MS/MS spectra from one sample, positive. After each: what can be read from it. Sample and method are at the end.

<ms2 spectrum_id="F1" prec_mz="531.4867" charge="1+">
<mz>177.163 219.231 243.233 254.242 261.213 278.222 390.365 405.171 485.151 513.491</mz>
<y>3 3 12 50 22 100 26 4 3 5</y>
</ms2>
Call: Tentative composition C34H63N2O2+. A better scan would help confirm this. Retention 1168 s.

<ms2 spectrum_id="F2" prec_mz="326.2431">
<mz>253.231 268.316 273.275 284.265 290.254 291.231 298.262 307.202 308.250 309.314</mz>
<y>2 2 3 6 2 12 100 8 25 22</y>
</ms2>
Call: Tentative composition C20H33NNaO+. This ion alone may not settle the call. Some main peaks are unassigned, so the spectrum may be mixed. Retention 1203 s.

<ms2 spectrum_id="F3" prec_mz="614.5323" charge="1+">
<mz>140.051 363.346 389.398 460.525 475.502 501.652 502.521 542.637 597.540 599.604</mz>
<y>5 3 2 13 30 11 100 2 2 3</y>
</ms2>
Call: Tentative composition C36H72NO6+. A better scan would help confirm this. Retention 1178 s.

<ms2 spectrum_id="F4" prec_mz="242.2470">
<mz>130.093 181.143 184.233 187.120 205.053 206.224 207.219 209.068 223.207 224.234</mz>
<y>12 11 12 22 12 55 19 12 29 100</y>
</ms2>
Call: Tentative composition C15H32NO+. Retention 1182 s.

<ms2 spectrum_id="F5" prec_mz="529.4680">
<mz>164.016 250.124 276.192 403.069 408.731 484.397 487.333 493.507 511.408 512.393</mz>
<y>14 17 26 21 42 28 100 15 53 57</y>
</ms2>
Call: Tentative composition C32H62N2NaO2+. This ion alone may not settle the call. Some main peaks are unassigned, so the spectrum may be mixed. Retention 1231 s.

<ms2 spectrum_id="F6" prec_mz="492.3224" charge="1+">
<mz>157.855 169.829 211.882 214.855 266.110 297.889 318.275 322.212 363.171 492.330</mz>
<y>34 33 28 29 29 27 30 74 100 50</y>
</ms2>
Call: Tentative composition C28H47NO4P+. This ion alone may not settle the call. Retention 1153 s.

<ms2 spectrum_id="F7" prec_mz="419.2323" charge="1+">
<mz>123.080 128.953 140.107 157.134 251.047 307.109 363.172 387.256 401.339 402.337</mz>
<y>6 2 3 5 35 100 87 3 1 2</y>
<ion>"C8H11O+" "" "" "" "C12H12O4P+" "C16H20O4P+" "C20H28O4P+" "" "" ""</ion>
</ms2>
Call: Tentatively CC(C)(C)c1ccc(OP(=O)(O)Oc2ccccc2C(C)(C)C)c(C(C)(C)C)c1 or a related isomer (C24H35O4P, [M+H]+). Estimated probability 0.50. Retention 1160 s.
Possible structures for C24H35O4P [M+H]+ (probability): CC(C)(C)c1ccc(OP(=O)(O)Oc2ccccc2C(C)(C)C)c(C(C)(C)C)c1, p=0.13; CC(C)(C)c1ccc(OP(=O)(O)Oc2ccc(C(C)(C)C)cc2C(C)(C)C)cc1 (in silico), p=0.05; other, p=0.82

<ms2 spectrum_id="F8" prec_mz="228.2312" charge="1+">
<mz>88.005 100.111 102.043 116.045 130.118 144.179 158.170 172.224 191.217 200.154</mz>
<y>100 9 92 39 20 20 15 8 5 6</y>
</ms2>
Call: Tentative composition C14H30NO+. Some main peaks are unassigned, so the spectrum may be mixed. Retention 1179 s.

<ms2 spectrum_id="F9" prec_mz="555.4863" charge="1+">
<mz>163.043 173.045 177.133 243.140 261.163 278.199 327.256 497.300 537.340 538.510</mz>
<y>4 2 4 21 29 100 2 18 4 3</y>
<ion>"" "" "" "" "C20H21+" "C16H26N2O2+•" "" "" "" ""</ion>
</ms2>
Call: A weak lead: FA 18:3 amide, C18H31NO, [2M+H]+. This ion alone may not settle the call. Estimated probability 0.59. Retention 1146 s.

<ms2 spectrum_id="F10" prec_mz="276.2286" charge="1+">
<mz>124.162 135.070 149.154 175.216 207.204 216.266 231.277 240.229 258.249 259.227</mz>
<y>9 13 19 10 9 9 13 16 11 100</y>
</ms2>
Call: Probably FA 16:1 amide, C16H31NO, as [M+Na]+. This ion alone may not settle the call. Estimated probability 0.85. Retention 1229 s.

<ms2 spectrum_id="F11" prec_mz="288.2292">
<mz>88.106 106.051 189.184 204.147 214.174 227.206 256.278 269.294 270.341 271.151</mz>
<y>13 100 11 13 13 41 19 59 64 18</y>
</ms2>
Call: Ion formula C17H31NNaO+; adduct and structure open. This ion alone may not settle the call. Some main peaks are unassigned, so the spectrum may be mixed. Retention 1196 s.

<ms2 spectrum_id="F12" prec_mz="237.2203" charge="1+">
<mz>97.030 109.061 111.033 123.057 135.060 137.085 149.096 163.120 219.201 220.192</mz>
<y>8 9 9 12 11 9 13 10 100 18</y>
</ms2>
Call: Ion formula C16H29O+; adduct and structure open. A better scan would help confirm this. Some main peaks are unassigned, so the spectrum may be mixed. Retention 1202 s.

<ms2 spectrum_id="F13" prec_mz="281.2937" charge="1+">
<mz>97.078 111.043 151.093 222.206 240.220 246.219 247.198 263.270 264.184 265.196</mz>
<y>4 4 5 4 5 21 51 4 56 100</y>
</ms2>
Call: Tentative composition C18H37N2+. A better scan would help confirm this. Some main peaks are unassigned, so the spectrum may be mixed. Retention 1212 s.

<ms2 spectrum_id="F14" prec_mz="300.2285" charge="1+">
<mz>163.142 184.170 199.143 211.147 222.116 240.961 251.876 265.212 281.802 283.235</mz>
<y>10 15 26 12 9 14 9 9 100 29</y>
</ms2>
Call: Ion formula C18H31NNaO+; adduct and structure open. This ion alone may not settle the call. Some main peaks are unassigned, so the spectrum may be mixed. Retention 1195 s.

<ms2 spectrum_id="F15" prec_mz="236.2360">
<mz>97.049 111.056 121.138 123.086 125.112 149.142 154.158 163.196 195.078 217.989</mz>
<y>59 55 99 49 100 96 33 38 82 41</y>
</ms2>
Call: Tentative composition C16H30N+. A better scan would help confirm this. Some main peaks are unassigned, so the spectrum may be mixed. Retention 1185 s.

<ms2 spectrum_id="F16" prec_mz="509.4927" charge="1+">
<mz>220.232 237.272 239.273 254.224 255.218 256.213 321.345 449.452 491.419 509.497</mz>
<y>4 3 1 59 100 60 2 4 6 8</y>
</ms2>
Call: Tentative composition C32H63N2O2+. The selected precursor is its M+2 isotope peak. Retention 1171 s.

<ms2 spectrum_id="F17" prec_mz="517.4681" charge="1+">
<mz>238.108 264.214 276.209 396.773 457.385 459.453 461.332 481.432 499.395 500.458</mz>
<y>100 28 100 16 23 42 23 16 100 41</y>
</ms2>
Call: Tentative composition C31H62N2NaO2+. This ion alone may not settle the call. Retention 1217 s.

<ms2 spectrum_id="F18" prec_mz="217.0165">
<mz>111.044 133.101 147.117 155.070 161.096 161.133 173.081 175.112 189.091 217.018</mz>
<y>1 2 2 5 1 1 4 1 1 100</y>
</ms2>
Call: Low-mass fragments fit 111.044 C6H7O2+. Retention 1206 s.

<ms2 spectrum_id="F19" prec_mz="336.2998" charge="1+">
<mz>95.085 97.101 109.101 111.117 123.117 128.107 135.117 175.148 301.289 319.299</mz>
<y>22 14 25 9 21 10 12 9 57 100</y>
<ion>"C7H11+" "C7H13+" "C8H13+" "C8H15+" "C9H15+" "C7H14NO+" "C10H15+" "C13H19+" "" "C20H37N3+•"</ion>
</ms2>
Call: Tentative composition C20H38N3O+. A better scan would help confirm this. Estimated probability 0.74. Retention 1146 s.

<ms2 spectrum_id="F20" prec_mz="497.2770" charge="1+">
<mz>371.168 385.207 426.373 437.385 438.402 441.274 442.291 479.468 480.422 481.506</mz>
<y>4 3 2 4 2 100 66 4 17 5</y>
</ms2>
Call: Ion formula C28H43NaO4P+; adduct and structure open. This ion alone may not settle the call. Some main peaks are unassigned, so the spectrum may be mixed. Retention 1173 s.

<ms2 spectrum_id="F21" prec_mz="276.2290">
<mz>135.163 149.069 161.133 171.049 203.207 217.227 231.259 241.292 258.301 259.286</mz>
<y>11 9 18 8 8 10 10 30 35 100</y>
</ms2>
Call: Ion formula C16H31NNaO+; adduct and structure open. This ion alone may not settle the call. Some main peaks are unassigned, so the spectrum may be mixed. Retention 1167 s.

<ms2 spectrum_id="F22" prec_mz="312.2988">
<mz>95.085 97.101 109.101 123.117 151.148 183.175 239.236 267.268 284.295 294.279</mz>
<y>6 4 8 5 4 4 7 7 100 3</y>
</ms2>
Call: Ranked ion formulas (unconfirmed): C18H38N3O+ (76% of fragment height). Low-mass fragments fit 109.101 C8H13+, 95.085 C7H11+. Retention 1192 s.

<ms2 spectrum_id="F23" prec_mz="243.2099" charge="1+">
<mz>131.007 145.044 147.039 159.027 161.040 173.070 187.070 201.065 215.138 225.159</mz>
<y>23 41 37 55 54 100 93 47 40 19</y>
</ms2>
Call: Ion formula C18H27+; adduct and structure open. A better scan would help confirm this. Some main peaks are unassigned, so the spectrum may be mixed. Retention 1146 s.

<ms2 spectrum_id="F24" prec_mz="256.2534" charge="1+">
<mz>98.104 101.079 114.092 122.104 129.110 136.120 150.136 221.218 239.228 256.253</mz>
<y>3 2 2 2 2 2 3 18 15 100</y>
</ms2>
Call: Precursor loses NH3 to 239.228, H2O + NH3 to 221.218. Retention 1171 s.

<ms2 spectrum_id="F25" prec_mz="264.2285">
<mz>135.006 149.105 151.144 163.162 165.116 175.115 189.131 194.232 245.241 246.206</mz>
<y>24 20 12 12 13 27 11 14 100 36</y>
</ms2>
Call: Tentative composition C15H31NNaO+. This ion alone may not settle the call. Some main peaks are unassigned, so the spectrum may be mixed. Retention 1206 s.

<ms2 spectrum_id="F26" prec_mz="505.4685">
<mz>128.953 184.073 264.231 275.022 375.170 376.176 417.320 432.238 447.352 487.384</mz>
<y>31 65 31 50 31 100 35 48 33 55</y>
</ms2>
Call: No annotation. Retention 1218 s.

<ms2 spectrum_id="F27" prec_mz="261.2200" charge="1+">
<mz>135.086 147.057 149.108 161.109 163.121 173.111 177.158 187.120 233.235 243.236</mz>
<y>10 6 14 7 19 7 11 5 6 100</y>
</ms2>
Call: Ion formula C18H29O+; adduct and structure open. A better scan would help confirm this. Some main peaks are unassigned, so the spectrum may be mixed. Retention 1210 s.

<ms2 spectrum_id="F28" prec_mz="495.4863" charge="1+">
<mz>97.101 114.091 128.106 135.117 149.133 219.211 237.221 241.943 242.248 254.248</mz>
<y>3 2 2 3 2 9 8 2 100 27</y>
<ion>"" "" "" "" "" "C16H27+" "C16H29O+" "" "C15H32NO+" "C16H32NO+"</ion>
</ms2>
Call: Tentative composition C31H63N2O2+. Estimated probability 0.80. Retention 1195 s.
Possible structures for C31H62N2O2 [M+H]+ (probability): N-[(pentadecanoylamino)methyl]pentadecanamide, CCCCCCCCCCCCCCC(=O)NCNC(=O)CCCCCCCCCCCCCC, p=0.24; other, p=0.76

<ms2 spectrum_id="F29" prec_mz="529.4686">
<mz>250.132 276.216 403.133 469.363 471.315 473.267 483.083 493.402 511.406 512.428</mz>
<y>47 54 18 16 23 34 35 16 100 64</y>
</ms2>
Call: Tentative composition C32H62N2NaO2+. This ion alone may not settle the call. Retention 1170 s.

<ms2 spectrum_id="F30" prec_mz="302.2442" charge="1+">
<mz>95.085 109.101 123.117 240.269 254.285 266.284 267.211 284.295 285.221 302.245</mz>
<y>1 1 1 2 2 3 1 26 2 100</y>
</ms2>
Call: Ion formula C18H33NNaO+; adduct and structure open. This ion alone may not settle the call. Retention 1218 s.

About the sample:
Source: Homo sapiens
Mass spectrometer: LTQ Orbitrap Velos
Study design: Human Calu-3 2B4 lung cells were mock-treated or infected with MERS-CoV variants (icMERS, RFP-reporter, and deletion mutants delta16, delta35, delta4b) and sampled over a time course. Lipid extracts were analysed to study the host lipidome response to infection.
Sample metadata: method: lipidomics, positive mode; treatment: MERS-CoV expressing RFP infection; time: 18 hours; material: Calu-3 2B4 cells
Data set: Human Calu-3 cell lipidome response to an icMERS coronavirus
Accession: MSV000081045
